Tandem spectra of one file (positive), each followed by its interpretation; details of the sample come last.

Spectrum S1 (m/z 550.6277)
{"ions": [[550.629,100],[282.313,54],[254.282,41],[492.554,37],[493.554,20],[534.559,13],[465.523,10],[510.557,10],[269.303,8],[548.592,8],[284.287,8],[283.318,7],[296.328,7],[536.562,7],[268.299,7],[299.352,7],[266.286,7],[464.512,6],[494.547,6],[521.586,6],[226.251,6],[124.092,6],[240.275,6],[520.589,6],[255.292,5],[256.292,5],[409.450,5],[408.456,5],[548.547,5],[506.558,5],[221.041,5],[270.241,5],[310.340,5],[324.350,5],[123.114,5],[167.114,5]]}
Ion formula probably C38H80N+. (p = 0.66). Observed at 11.4 min.
Annotated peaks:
  m/z 550.629 C38H80N+ (precursor)
  m/z 408.456 C28H58N+
  m/z 282.313 C19H40N+
  m/z 268.299 C18H38N+
  m/z 254.282 C17H36N+
  m/z 226.251 C15H32N+

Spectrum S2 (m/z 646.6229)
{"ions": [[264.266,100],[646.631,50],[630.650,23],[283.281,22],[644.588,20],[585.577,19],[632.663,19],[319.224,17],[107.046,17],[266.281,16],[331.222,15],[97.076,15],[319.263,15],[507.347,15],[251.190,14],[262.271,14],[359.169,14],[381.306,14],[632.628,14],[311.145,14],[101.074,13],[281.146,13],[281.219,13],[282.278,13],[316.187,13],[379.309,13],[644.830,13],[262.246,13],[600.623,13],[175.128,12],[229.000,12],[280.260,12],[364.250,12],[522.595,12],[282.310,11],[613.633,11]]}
Small ions: 97.076 C5H9N2+. Observed at 11.4 min.

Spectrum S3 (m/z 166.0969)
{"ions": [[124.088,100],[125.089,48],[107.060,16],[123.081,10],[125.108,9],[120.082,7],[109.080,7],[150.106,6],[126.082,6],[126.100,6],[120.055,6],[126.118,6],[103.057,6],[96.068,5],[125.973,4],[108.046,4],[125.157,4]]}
Ion formula probably C8H12N3O+. Observed at 11.3 min.

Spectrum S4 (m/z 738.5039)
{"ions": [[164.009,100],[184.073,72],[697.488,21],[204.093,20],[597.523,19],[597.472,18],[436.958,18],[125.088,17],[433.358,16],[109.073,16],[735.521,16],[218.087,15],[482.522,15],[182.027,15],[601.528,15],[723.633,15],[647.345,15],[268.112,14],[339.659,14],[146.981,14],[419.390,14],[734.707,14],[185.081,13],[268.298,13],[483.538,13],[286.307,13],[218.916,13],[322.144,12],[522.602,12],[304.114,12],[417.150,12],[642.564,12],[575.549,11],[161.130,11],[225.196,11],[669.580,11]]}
Ion formula probably C41H73NO8P+. Observed at 11.6 min.

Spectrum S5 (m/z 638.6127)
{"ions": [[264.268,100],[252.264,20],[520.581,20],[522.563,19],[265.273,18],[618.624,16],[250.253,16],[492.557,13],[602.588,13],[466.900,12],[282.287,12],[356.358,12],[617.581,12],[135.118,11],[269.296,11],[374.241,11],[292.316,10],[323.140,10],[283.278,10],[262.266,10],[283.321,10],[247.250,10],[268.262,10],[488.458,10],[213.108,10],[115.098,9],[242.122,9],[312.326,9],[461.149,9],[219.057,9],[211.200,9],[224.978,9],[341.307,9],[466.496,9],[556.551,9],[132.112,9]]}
Losses from the precursor: C6H10O4 to 492.557. Small ions: 132.112 C5H14N3O+. Observed at 12.7 min.

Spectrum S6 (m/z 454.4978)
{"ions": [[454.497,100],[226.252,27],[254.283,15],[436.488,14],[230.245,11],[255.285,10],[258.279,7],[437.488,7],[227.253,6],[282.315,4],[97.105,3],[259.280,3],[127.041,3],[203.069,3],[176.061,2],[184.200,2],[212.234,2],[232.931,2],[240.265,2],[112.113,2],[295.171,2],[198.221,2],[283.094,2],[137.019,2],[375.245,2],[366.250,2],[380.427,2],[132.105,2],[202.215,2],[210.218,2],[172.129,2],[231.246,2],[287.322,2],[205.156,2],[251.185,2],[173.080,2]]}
Ion formula probably C30H64NO+. This scan alone may not settle the call. (p = 0.74). Observed at 11.6 min.
Annotated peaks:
  m/z 454.497 C30H64NO+ (precursor)
  m/z 436.488 C30H62N+ loss of H2O
  m/z 282.315 C19H40N+
  m/z 258.279 C16H36NO+
  m/z 254.283 C17H36N+
  m/z 226.252 C15H32N+
  m/z 202.215 C12H28NO+
  m/z 198.221 C13H28N+
  m/z 112.113 C7H14N+

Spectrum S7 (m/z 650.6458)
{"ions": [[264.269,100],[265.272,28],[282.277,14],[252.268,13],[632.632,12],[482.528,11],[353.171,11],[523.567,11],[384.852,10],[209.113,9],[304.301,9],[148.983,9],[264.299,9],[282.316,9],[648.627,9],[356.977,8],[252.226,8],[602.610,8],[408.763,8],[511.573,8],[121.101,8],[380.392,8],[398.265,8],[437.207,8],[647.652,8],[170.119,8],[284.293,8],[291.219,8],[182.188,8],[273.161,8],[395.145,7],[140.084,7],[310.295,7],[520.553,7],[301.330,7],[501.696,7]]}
Likely formula C42H83NO3 ([M+H]+, ion C42H84NO3+). This scan alone may not settle the call. (p = 0.81). Observed at 13.1 min.
Annotated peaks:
  m/z 632.632 C42H82NO2+ loss of H2O
  m/z 482.528 C32H68NO+
  m/z 284.293 C18H38NO+
  m/z 282.316 C19H40N+
  m/z 282.277 C18H36NO+
  m/z 264.269 C18H34N+
  m/z 252.268 C17H34N+
  m/z 121.101 C9H13+

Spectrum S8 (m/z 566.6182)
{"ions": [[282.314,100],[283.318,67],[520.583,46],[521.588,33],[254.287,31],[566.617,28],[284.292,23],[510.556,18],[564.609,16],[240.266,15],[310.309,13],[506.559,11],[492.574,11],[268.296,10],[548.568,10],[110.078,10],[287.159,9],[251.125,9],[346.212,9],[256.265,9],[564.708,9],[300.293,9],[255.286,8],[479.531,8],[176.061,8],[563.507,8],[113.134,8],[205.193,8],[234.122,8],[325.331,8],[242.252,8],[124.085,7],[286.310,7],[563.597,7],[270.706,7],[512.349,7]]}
Ion formula probably C38H80NO+. Observed at 11.5 min.

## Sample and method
Mass spectrometer: maXis
Run details: run type: blank
Project: WinCF pH Experiment Dec 2015
Repository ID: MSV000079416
